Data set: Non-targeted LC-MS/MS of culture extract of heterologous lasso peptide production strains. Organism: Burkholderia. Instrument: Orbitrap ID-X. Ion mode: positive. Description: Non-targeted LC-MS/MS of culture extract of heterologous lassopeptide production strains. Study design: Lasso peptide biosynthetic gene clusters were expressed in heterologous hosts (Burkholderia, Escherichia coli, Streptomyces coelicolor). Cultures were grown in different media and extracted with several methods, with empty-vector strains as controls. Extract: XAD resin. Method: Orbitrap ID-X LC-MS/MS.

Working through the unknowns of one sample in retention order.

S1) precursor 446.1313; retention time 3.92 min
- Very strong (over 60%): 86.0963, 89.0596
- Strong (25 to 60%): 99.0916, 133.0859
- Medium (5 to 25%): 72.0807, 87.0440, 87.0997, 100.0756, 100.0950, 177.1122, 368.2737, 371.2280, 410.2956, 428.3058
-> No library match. Formula candidates: C19H20N5O8+ (score 0.13, explains 66%). By mass alone: 100.0756 C5H10NO+, 99.0916 C5H11N2+, 89.0596 C4H9O2+, 87.0440 C4H7O2+, 86.0963 C5H12N+, 72.0807 C4H10N+. Commonly read as 89.0596 (polyethylene glycol unit), 86.0963 (leucine or isoleucine immonium), though other structures fit.

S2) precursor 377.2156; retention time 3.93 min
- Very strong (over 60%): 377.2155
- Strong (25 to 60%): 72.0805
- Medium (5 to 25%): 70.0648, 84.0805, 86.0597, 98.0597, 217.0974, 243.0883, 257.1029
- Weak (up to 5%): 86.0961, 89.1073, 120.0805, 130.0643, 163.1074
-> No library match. Formula candidates: C14H29N6O6+ (score 0.41, explains 89%). By mass alone: 163.1074 C6H15N2O3+, 120.0805 C8H10N+, 89.1073 C4H13N2+, 86.0961 C5H12N+, 86.0597 C4H8NO+, 84.0805 C5H10N+, 72.0805 C4H10N+, 70.0648 C4H8N+. Commonly read as 120.0805 (phenylalanine immonium), 86.0961 (leucine or isoleucine immonium), 84.0805 (lysine or pipecolate immonium), though other structures fit.

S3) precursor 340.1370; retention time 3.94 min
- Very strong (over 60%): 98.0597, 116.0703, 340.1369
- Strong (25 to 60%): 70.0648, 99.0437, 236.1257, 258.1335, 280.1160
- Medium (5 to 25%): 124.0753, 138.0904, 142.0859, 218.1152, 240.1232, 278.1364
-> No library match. Formula candidates: C14H23NNaO7+ (score 0.32, explains 95%). Losses from the precursor: C2H4O2 to 280.1160. By mass alone: 116.0703 C5H10NO2+, 70.0648 C4H8N+. Commonly read as 70.0648 (proline immonium), though other structures fit.

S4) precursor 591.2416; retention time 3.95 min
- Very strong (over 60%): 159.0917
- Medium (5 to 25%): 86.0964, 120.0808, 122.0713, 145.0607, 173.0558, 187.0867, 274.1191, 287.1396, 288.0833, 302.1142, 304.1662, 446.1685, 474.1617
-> Best ion formula, uncertain: C26H35N6O10+. Estimated probability 0.51.
Fragment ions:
474.1617: C21H24N5O8+
446.1685: C20H24N5O7+
304.1662: C16H22N3O3+
302.1142: C15H16N3O4+
288.0833: C10H14N3O7+
287.1396: C16H19N2O3+
274.1191: C14H16N3O3+
187.0867: C11H11N2O+
173.0558: C6H9N2O4+
159.0917: C10H11N2+
145.0607: C5H9N2O3+
122.0713: C6H8N3+
120.0808: C8H10N+
86.0964: C5H12N+

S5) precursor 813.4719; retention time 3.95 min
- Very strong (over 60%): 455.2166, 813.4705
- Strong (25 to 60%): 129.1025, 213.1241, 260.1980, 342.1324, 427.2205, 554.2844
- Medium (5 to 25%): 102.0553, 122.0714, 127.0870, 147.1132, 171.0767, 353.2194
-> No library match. Formula: undetermined. By mass alone: 171.0767 C7H11N2O3+, 147.1132 C6H15N2O2+, 129.1025 C6H13N2O+, 127.0870 C6H11N2O+, 122.0714 C6H8N3+, 102.0553 C4H8NO2+.

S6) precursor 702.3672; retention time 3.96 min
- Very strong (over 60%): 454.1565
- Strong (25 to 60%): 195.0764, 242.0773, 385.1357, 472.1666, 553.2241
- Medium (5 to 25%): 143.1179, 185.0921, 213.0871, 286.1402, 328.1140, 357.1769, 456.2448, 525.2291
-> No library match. Formula: undetermined. By mass alone: 143.1179 C7H15N2O+.

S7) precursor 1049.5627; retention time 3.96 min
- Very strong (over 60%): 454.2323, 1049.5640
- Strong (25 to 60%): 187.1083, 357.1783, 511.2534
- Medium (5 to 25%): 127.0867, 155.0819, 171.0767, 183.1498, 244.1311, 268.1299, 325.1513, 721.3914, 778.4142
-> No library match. Formula: undetermined. By mass alone: 171.0767 C7H11N2O3+, 155.0819 C7H11N2O2+, 127.0867 C6H11N2O+.

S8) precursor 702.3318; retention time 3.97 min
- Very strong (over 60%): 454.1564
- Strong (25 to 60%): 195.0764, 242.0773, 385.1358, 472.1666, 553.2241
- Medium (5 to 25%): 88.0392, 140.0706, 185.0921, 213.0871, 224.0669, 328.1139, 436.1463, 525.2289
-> Ion C29H48N7O13+, likely [M+H]+ of C29H47N7O13; structure open. A better scan would help confirm this. Estimated probability 0.75.
Fragment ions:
553.2241: C23H33N6O10+
472.1666: C18H26N5O10+
328.1139: C13H18N3O7+
242.0773: C9H12N3O5+
224.0669: C9H10N3O4+
213.0871: C9H13N2O4+
195.0764: C9H11N2O3+
185.0921: C8H13N2O3+
140.0706: C7H10NO2+
88.0392: C3H6NO2+

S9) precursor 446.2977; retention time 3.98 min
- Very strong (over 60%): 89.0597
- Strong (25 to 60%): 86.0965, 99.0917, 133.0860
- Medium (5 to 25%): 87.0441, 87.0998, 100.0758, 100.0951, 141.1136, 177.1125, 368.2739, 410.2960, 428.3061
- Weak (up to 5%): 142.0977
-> Best ion formula, uncertain: C19H44NO10+. A better scan would help confirm this. Estimated probability 0.79.
Fragment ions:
177.1125: C8H17O4+
89.0597: C4H9O2+
87.0441: C4H7O2+

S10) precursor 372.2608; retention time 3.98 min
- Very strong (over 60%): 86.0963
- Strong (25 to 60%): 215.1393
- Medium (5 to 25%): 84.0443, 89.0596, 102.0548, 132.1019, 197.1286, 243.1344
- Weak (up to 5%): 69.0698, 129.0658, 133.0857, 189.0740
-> Best ion formula, uncertain: C16H38NO8+. A better scan would help confirm this. Estimated probability 0.83.
Fragment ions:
89.0596: C4H9O2+

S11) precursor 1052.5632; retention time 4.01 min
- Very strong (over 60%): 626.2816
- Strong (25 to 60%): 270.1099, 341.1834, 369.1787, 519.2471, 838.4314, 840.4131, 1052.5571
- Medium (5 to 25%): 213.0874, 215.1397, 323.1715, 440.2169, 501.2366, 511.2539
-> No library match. Formula: undetermined.

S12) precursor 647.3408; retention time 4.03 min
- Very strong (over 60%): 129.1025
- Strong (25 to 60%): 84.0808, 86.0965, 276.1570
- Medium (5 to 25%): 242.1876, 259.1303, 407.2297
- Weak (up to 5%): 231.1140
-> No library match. Formula: undetermined. By mass alone: 129.1025 C6H13N2O+, 86.0965 C5H12N+, 84.0808 C5H10N+. Commonly read as 86.0965 (leucine or isoleucine immonium), 84.0808 (lysine or pipecolate immonium), though other structures fit.

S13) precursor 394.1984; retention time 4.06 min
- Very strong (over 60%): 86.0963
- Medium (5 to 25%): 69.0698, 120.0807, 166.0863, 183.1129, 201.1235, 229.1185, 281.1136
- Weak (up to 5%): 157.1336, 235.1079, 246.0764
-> Ion C19H28N3O6+, likely [M+H]+ of C19H27N3O6; structure open. Estimated probability 1.00.
Fragment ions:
281.1136: C13H17N2O5+
235.1079: C12H15N2O3+
229.1185: C10H17N2O4+
201.1235: C9H17N2O3+
183.1129: C9H15N2O2+
166.0863: C9H12NO2+
120.0807: C8H10N+
86.0963: C5H12N+
69.0698: C5H9+
Possible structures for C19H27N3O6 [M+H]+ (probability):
0.30 Ile-Asp-Phe, CCC(C)C(N)C(=O)NC(CC(=O)O)C(=O)NC(Cc1ccccc1)C(=O)O
0.12 Leu-Asp-Phe, CC(C)CC(N)C(=O)NC(CC(=O)O)C(=O)NC(Cc1ccccc1)C(=O)O
0.58 none of these

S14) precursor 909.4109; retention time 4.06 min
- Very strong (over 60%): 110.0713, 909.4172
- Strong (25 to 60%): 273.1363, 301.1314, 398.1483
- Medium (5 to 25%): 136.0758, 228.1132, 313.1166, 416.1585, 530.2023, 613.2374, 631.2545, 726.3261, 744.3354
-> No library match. Formula: undetermined. By mass alone: 136.0758 C8H10NO+, 110.0713 C5H8N3+. Commonly read as 136.0758 (tyrosine immonium), 110.0713 (histidine immonium), though other structures fit.

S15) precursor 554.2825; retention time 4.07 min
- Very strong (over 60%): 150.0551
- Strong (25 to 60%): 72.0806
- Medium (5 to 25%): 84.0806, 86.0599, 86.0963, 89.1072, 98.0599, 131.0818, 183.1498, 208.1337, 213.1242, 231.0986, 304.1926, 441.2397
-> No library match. Formula: undetermined. By mass alone: 131.0818 C5H11N2O2+, 98.0599 C5H8NO+, 89.1072 C4H13N2+, 86.0963 C5H12N+, 86.0599 C4H8NO+, 84.0806 C5H10N+, 72.0806 C4H10N+.

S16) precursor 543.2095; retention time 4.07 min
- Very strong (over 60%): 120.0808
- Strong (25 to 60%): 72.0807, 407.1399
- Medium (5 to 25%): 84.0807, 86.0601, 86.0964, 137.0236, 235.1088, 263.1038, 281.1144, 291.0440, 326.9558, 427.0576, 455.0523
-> Ion C26H31N4O9+, likely [M+H]+ of C26H30N4O9; structure open. Estimated probability 0.78.
Fragment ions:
281.1144: C13H17N2O5+
263.1038: C13H15N2O4+
235.1088: C12H15N2O3+
137.0236: C7H5O3+
120.0808: C8H10N+
86.0964: C5H12N+
86.0601: C4H8NO+
84.0807: C5H10N+
72.0807: C4H10N+

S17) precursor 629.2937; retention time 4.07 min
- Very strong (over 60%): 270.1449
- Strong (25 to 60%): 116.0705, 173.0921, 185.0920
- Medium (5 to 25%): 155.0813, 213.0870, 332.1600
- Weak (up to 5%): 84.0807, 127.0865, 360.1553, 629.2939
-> Best ion formula, uncertain: C30H41N6O9+. Another ion of the same compound would help confirm this. Estimated probability 0.59.
Fragment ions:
629.2939: C30H41N6O9+ precursor
332.1600: C17H22N3O4+
270.1449: C12H20N3O4+
213.0870: C9H13N2O4+
185.0920: C8H13N2O3+
173.0921: C7H13N2O3+
155.0813: C7H11N2O2+
116.0705: C5H10NO2+

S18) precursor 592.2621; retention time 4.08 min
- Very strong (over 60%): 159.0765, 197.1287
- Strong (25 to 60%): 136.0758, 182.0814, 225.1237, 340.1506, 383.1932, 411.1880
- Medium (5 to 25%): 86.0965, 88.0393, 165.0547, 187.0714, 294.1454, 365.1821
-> Ion C27H38N5O10+, likely [M+H]+ of C27H37N5O10; structure open. Estimated probability 0.89.
Fragment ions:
411.1880: C18H27N4O7+
383.1932: C17H27N4O6+
340.1506: C15H22N3O6+
294.1454: C14H20N3O4+
225.1237: C11H17N2O3+
197.1287: C10H17N2O2+
187.0714: C7H11N2O4+
182.0814: C9H12NO3+
165.0547: C9H9O3+
159.0765: C6H11N2O3+
136.0758: C8H10NO+
88.0393: C3H6NO2+
86.0965: C5H12N+

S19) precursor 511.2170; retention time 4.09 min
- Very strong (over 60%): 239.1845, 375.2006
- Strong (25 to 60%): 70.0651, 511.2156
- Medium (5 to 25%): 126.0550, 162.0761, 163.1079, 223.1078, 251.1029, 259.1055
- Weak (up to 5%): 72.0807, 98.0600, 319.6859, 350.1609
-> [M+Na]+ of C24H32N4O7; a weak lead is Cepaciachelin, NCCCCNC(=O)C(CCCCNC(=O)c1cccc(O)c1O)NC(=O)c1cccc(O)c1O or something close to it. Estimated probability 0.51.
Fragment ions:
511.2156: C24H32N4NaO7+ precursor
375.2006: C17H28N4NaO4+
259.1055: C12H16N2NaO3+
251.1029: C12H15N2O4+
239.1845: C10H24N4NaO+
223.1078: C11H15N2O3+
163.1079: C6H15N2O3+
162.0761: C6H12NO4+
126.0550: C6H8NO2+
98.0600: C5H8NO+
72.0807: C4H10N+
70.0651: C4H8N+
Possible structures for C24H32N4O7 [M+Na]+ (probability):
0.43 Cepaciachelin, NCCCCNC(=O)C(CCCCNC(=O)c1cccc(O)c1O)NC(=O)c1cccc(O)c1O
0.57 none of these

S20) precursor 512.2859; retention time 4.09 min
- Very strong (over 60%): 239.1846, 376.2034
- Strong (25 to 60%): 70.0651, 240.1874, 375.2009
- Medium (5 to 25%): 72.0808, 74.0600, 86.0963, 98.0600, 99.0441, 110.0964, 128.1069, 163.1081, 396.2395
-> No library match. Formula: undetermined. By mass alone: 163.1081 C6H15N2O3+, 128.1069 C7H14NO+, 110.0964 C7H12N+, 99.0441 C5H7O2+, 98.0600 C5H8NO+, 86.0963 C5H12N+, 74.0600 C3H8NO+, 72.0808 C4H10N+, 70.0651 C4H8N+. Commonly read as 70.0651 (proline immonium), though other structures fit.

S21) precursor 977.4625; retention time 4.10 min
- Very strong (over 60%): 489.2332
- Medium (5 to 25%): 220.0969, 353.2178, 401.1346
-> [2M+H]+ of C24H32N4O7; a weak lead is Cepaciachelin, NCCCCNC(=O)C(CCCCNC(=O)c1cccc(O)c1O)NC(=O)c1cccc(O)c1O or something close to it. Another ion of the same compound would help confirm this. Estimated probability 0.50.
Fragment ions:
220.0969: C12H14NO3+

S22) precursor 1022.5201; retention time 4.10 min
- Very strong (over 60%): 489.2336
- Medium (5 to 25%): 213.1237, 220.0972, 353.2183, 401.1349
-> Best ion formula, uncertain: C50H72N9O14+. Another ion of the same compound would help confirm this. Estimated probability 0.57.
Fragment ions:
220.0972: C12H14NO3+
213.1237: C10H17N2O3+

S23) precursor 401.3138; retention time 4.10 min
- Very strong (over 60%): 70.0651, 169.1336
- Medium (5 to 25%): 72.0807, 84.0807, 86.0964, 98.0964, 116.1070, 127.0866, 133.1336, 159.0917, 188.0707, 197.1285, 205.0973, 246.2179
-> Ion C20H41N4O4+, likely [M+H]+ of C20H40N4O4; structure open. A better scan would help confirm this. Estimated probability 0.86.
Fragment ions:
246.2179: C12H28N3O2+
205.0973: C11H13N2O2+
197.1285: C10H17N2O2+
188.0707: C11H10NO2+
169.1336: C9H17N2O+
159.0917: C10H11N2+
133.1336: C6H17N2O+
127.0866: C6H11N2O+
116.1070: C6H14NO+
98.0964: C6H12N+
86.0964: C5H12N+
84.0807: C5H10N+
72.0807: C4H10N+
70.0651: C4H8N+

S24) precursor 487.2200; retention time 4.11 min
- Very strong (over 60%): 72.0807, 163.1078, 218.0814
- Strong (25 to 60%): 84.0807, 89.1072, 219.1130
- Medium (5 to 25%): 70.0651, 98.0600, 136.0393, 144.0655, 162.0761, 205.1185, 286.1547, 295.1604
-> Ion C24H31N4O7+, likely [M+H]+ of C24H30N4O7; structure open. Estimated probability 0.90.
Fragment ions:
295.1604: C10H23N4O6+
286.1547: C16H20N3O2+
219.1130: C12H15N2O2+
218.0814: C12H12NO3+
205.1185: C8H17N2O4+
163.1078: C6H15N2O3+
162.0761: C6H12NO4+
144.0655: C6H10NO3+
136.0393: C7H6NO2+
98.0600: C5H8NO+
89.1072: C4H13N2+
84.0807: C5H10N+
72.0807: C4H10N+
70.0651: C4H8N+

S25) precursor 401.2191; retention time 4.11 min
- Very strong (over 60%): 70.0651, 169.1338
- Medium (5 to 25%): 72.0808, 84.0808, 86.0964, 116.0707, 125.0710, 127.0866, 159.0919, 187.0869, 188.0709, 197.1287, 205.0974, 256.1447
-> [M+H]+ of C21H28N4O4; a weak lead is CC(C)C(NC(=O)C1CCCN1)C(=O)NC(Cc1c[nH]c2ccccc12)C(=O)O or something close to it. Estimated probability 0.59.
Fragment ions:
256.1447: C15H18N3O+
205.0974: C11H13N2O2+
197.1287: C10H17N2O2+
188.0709: C11H10NO2+
187.0869: C11H11N2O+
169.1338: C9H17N2O+
159.0919: C10H11N2+
127.0866: C6H11N2O+
125.0710: C6H9N2O+
116.0707: C5H10NO2+
86.0964: C5H12N+
84.0808: C5H10N+
72.0808: C4H10N+
70.0651: C4H8N+
Possible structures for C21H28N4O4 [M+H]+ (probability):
0.59 CC(C)C(NC(=O)C1CCCN1)C(=O)NC(Cc1c[nH]c2ccccc12)C(=O)O
0.41 none of these

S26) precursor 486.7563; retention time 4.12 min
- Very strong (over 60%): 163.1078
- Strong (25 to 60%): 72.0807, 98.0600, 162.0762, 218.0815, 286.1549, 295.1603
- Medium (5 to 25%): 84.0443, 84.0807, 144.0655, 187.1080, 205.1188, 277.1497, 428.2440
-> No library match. Formula: undetermined. By mass alone: 163.1078 C6H15N2O3+, 144.0655 C6H10NO3+, 98.0600 C5H8NO+, 84.0807 C5H10N+, 84.0443 C4H6NO+, 72.0807 C4H10N+. Commonly read as 84.0807 (lysine or pipecolate immonium), 84.0443 (glutamate or glutamine fragment), though other structures fit.

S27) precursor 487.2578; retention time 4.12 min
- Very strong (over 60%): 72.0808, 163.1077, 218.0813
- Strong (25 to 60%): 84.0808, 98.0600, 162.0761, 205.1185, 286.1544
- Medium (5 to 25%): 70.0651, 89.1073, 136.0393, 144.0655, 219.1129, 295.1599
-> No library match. Formula: undetermined. By mass alone: 163.1077 C6H15N2O3+, 144.0655 C6H10NO3+, 98.0600 C5H8NO+, 89.1073 C4H13N2+, 84.0808 C5H10N+, 72.0808 C4H10N+, 70.0651 C4H8N+. Commonly read as 84.0808 (lysine or pipecolate immonium), 70.0651 (proline immonium), though other structures fit.

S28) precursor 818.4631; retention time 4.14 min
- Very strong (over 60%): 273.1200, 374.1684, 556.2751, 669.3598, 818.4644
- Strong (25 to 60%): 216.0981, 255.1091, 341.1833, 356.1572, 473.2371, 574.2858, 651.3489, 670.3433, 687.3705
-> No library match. Formula: undetermined.

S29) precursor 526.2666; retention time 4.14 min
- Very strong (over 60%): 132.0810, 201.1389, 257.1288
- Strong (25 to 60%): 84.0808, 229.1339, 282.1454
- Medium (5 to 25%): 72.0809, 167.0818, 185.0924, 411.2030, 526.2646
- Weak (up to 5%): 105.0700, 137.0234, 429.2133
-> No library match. Formula candidates: C27H36N5O6+ (score 0.13, explains 100%). By mass alone: 167.0818 C8H11N2O2+, 132.0810 C9H10N+, 84.0808 C5H10N+, 72.0809 C4H10N+. Commonly read as 84.0808 (lysine or pipecolate immonium), though other structures fit.
